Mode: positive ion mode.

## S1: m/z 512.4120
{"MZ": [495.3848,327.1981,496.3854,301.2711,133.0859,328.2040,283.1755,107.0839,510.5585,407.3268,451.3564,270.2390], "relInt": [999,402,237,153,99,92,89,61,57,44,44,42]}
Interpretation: Tentatively Dodecylheptaglycol, CCCCCCCCCCCCOCCOCCOCCOCCOCCOCCOCCO or a related isomer (C26H54O8, [M+NH4]+). Elutes at 1631 s.
Peak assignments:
- 495.3848 C26H55O8+ (loss of NH3)
- 451.3564 C24H51O7+ (loss of C2H7NO)
- 327.1981 C14H31O8+
- 283.1755 C12H27O7+
- 270.2390 C16H32NO2+
- 133.0859 C6H13O3+
- 107.0839 C8H11+
Structure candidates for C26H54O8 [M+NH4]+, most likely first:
- Dodecylheptaglycol, CCCCCCCCCCCCOCCOCCOCCOCCOCCOCCOCCO 0.58
- none of these 0.42

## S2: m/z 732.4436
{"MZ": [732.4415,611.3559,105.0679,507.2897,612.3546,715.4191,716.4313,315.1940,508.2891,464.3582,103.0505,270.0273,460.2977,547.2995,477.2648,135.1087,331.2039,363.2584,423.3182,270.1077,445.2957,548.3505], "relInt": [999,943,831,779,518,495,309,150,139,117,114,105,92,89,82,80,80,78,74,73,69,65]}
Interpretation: Candidate ion formulas, none certain: C39H62N3O10+ (score 0.30, explains 91%); C36H66N3O10S+ (score 0.14, explains 97%); C44H62NO8+ (score 0.11, explains 93%). Losses from the precursor: NH3 to 715.4191. Elutes at 1634 s.

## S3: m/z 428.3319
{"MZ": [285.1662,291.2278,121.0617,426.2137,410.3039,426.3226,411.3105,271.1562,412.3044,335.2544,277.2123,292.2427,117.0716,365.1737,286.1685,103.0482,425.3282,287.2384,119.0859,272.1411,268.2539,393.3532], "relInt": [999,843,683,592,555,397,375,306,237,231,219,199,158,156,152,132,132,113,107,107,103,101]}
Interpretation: Best ion formula, uncertain: C24H46NO5+. This scan alone may not settle the call. Elutes at 1635 s.

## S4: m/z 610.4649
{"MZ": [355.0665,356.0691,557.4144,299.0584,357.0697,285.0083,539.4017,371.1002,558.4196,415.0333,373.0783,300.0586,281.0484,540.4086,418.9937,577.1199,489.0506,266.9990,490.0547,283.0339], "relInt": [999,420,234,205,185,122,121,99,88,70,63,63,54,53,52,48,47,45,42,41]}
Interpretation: C35H64NO7+; most likely C35H60O7 as [M+NH4]+. No structure assigned. Some main peaks are unassigned, so the spectrum may be mixed. Elutes at 1638 s.

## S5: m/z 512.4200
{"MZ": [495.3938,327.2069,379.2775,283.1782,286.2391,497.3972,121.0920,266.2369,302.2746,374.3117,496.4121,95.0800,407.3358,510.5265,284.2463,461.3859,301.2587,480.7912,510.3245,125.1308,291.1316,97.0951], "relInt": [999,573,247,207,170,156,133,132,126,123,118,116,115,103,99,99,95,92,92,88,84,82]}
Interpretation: Candidate ion formulas, none certain: C32H54N3O2+ (score 0.73, explains 61%). Under C32H54N3O2+: fragments: 495.3938 C32H51N2O2+, 407.3358 C28H43N2+, 374.3117 C23H40N3O+, 327.2069 C20H27N2O2+, 283.1782 C18H23N2O+, 125.1308 C9H17+. Losses from the precursor: NH3 to 495.3938. Elutes at 1639 s.

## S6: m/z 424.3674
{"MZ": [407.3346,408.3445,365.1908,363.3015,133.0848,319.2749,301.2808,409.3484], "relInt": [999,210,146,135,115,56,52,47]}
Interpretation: Tentatively Laureth-5, CCCCCCCCCCCCOCCOCCOCCOCCOCCO or a related isomer (C22H46O6, [M+NH4]+). Class: Organooxygen compounds. This scan alone may not settle the call. Elutes at 1641 s.
Peak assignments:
- 407.3346 C22H47O6+ (loss of NH3)
Structure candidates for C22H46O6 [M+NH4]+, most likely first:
- Laureth-5, CCCCCCCCCCCCOCCOCCOCCOCCOCCO 0.60
- CC(C)CCCCCCCCCOCCOCCOCCOCCOCCO 0.03
- CCCCCC(C)CCCCCOCCOCCOCCOCCOCCO 0.03
- CCCCCCC(C)CCCCOCCOCCOCCOCCOCCO 0.03
- none of these 0.31

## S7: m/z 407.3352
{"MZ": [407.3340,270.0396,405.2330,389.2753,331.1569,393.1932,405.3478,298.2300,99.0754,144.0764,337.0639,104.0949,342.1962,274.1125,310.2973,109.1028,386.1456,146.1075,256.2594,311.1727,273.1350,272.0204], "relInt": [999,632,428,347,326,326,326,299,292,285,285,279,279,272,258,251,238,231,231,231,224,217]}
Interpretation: Best ion formula, uncertain: C22H47O6+. This ion alone may not settle the call. Some main peaks are unassigned, so the spectrum may be mixed. Elutes at 1644 s.

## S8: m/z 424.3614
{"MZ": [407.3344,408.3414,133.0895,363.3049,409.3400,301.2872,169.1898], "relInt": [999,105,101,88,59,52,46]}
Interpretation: Tentatively Laureth-5, CCCCCCCCCCCCOCCOCCOCCOCCOCCO or a related isomer (C22H46O6, [M+NH4]+). Elutes at 1644 s.
Peak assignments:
- 407.3344 C22H47O6+ (loss of NH3)
- 363.3049 C20H43O5+ (loss of C2H7NO)
Structure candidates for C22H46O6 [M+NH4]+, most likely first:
- Laureth-5, CCCCCCCCCCCCOCCOCCOCCOCCOCCO 0.63
- CC(C)CCCCCCCCCOCCOCCOCCOCCOCCO 0.04
- CCCCCC(C)CCCCCOCCOCCOCCOCCOCCO 0.03
- CCCCCCC(C)CCCCOCCOCCOCCOCCOCCO 0.03
- none of these 0.27

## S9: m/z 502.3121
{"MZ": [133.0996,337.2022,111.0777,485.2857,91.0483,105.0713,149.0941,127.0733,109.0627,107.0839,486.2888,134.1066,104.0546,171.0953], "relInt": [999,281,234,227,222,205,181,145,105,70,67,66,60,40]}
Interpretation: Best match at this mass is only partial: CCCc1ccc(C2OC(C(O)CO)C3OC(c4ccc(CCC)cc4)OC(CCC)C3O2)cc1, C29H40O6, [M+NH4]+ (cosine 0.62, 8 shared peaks). Candidate ion formulas, none certain: C24H44N3O8+ (score 0.65, explains 91%). Under C24H44N3O8+: fragments: 485.2857 C24H41N2O8+, 133.0996 C10H13+, 107.0839 C8H11+, 105.0713 C8H9+, 91.0483 C2H7N2O2+. Losses from the precursor: NH3 to 485.2857. Elutes at 1645 s.

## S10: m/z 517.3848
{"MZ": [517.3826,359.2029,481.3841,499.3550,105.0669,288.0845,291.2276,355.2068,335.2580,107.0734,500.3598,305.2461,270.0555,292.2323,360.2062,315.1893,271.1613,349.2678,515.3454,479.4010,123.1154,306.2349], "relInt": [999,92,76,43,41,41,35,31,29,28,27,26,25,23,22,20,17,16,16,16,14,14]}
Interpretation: Losses from the precursor: NH3 to 500.3598. Elutes at 1647 s.

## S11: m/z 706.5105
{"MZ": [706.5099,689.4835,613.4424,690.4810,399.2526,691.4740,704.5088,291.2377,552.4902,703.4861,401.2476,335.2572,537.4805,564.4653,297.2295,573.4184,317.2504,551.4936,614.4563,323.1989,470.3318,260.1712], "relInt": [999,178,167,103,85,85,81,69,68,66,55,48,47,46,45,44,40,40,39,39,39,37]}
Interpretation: Losses from the precursor: NH3 to 689.4835. Elutes at 1650 s.

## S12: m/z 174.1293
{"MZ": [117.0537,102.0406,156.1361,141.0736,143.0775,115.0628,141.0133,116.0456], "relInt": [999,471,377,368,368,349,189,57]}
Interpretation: Best ion formula, uncertain: C12H16N+. This scan alone may not settle the call. Some main peaks are unassigned, so the spectrum may be mixed. Elutes at 1655 s.

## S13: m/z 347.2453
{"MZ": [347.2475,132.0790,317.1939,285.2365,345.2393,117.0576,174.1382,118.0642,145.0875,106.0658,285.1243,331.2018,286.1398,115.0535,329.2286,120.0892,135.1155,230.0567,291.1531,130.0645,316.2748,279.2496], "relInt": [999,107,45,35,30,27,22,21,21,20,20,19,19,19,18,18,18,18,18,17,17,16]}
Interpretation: Candidate ion formulas, none certain: C19H31N4O2+ (score 0.10, explains 68%). Elutes at 1656 s.

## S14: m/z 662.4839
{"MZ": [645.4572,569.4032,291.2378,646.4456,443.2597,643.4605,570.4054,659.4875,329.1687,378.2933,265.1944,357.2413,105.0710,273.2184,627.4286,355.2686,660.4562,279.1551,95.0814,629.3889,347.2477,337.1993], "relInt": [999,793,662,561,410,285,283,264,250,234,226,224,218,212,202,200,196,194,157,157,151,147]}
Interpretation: Best ion formula, uncertain: C35H68NO10+. This scan alone may not settle the call. Elutes at 1658 s.
Peak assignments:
- 646.4456 C34H64NO10+ (loss of CH4)
- 645.4572 C35H65O10+ (loss of NH3)
- 569.4032 C32H57O8+ (loss of C3H11NO2)
- 357.2413 C23H33O3+
- 337.1993 C19H29O5+
- 279.1551 C16H23O4+
- 273.2184 C19H29O+
- 265.1944 C20H25+
- 105.0710 C8H9+

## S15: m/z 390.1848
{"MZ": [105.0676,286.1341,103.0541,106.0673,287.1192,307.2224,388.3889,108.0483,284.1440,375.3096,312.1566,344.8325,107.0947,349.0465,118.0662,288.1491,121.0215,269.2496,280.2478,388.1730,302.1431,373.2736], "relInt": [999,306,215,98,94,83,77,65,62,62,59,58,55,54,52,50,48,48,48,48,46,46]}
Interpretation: Candidate ion formulas, none certain: C20H28N3O3S+ (score 0.18, explains 61%). Elutes at 1659 s.

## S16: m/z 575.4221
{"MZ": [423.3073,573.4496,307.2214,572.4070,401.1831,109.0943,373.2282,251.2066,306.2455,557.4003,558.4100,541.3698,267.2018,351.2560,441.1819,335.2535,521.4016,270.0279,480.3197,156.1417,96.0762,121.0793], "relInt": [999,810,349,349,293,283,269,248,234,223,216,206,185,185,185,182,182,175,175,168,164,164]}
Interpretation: Unknown. Elutes at 1663 s.

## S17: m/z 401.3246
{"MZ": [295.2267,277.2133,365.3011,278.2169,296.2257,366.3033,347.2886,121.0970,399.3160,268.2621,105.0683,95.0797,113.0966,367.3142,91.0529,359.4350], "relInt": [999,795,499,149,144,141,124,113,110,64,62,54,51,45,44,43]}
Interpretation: Losses from the precursor: 2 H2O to 365.3011, 3 H2O to 347.2886. Elutes at 1664 s.

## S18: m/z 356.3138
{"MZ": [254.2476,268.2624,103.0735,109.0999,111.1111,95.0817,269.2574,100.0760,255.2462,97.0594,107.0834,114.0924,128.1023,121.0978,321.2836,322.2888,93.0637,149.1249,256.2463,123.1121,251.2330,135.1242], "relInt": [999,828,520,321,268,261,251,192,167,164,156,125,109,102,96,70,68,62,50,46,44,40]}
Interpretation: Best ion formula, uncertain: C21H42NO3+. This scan alone may not settle the call. Elutes at 1670 s.
Peak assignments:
- 268.2624 C17H34NO+ (loss of C4H8O2)
- 254.2476 C16H32NO+
- 251.2330 C17H31O+
- 114.0924 C6H12NO+
- 109.0999 C8H13+
- 107.0834 C8H11+
- 103.0735 C5H11O2+
- 100.0760 C5H10NO+

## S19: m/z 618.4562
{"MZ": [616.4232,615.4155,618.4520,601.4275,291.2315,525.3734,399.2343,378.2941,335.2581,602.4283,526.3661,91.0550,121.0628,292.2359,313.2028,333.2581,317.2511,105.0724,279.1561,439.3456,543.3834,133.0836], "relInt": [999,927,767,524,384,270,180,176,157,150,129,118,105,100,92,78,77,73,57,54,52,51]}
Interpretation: Best ion formula, uncertain: C33H64NO9+. This scan alone may not settle the call. Elutes at 1671 s.

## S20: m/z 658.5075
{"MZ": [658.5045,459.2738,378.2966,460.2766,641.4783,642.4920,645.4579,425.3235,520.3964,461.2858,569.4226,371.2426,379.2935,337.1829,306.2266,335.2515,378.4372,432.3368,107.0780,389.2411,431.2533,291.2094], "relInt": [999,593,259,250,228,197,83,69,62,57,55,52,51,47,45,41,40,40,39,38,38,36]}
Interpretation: Losses from the precursor: NH3 to 641.4783. Elutes at 1676 s.

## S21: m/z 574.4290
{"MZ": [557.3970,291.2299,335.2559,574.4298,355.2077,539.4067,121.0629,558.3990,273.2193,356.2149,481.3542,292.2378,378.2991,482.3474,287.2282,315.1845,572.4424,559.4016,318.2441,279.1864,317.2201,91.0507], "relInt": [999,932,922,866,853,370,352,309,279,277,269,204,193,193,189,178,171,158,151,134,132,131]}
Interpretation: Best ion formula, uncertain: C31H60NO8+. Elutes at 1679 s.

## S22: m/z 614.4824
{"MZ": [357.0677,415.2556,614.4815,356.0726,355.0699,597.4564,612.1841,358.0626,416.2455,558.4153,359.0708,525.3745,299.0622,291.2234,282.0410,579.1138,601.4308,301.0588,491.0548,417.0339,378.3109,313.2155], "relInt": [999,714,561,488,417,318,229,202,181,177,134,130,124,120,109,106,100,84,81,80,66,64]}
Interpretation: Losses from the precursor: NH3 to 597.4564, C4H8 to 558.4153. Elutes at 1682 s.

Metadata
Sample origin: Bacteria (unidentified marine isolate)
Mass spectrometer: micrOTOF-Q II
Run details: extract: ethyl acetate; medium: A1 liquid medium; method: C18 reverse phase, ESI positive, micrOTOF-Q II; insecticidal activity class: C; material: bacterial culture extract
Title: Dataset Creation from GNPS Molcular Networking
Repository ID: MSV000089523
